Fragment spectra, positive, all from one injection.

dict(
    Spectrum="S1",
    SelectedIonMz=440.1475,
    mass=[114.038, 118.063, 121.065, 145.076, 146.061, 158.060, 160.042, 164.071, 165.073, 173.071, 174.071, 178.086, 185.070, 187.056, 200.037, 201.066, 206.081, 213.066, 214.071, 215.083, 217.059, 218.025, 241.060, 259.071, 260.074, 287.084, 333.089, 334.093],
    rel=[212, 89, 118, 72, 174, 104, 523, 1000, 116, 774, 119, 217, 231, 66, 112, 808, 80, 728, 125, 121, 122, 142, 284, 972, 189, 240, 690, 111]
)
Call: Ranked ion formulas (unconfirmed): C23H26N3O2S2+ 0.09. Retention time: 4.1 min.

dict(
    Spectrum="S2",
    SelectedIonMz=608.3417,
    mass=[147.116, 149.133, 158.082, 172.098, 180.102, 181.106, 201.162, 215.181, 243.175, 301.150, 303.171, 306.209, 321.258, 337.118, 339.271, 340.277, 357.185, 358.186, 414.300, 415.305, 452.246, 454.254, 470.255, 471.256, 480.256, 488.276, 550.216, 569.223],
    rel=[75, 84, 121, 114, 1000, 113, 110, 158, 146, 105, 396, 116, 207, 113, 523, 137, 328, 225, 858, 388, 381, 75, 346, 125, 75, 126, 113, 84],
    assignment=["C11H15+", "C11H17+", "C7H12NO3+", "C8H14NO3+", "C10H14NO2+", "", "", "C16H23+", "C17H23O+", "C11H25O9+", "", "C18H28NO3+", "C24H33+", "", "C24H35O+", "", "", "C17H28NO7+", "C26H40NO3+ (C6H10O7 lost)", "", "C20H38NO10+ (C12H12 lost)", "", "", "", "C25H38NO8+ (C7H12O2 lost)", "C31H38NO4+ (CH12O6 lost)", "", ""]
)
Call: Tentative composition C32H50NO10+. Another ion of the same compound would help confirm this. (p = 0.75). Retention time: 4.4 min.

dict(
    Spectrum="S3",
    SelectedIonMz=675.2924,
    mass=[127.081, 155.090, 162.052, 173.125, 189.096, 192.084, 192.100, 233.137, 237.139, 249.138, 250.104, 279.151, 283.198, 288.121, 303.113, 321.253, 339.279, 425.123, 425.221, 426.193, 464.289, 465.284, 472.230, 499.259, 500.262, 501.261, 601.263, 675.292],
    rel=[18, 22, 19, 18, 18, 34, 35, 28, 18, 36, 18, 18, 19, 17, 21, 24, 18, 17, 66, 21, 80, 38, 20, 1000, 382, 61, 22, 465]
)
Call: Neutral losses: C6H8O6 to 499.259. Retention time: 4.5 min.

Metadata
Sample origin: Homo sapiens
Acquired on: maXis
Run details: material: plasma
Data set: S aureus infection biomarkers
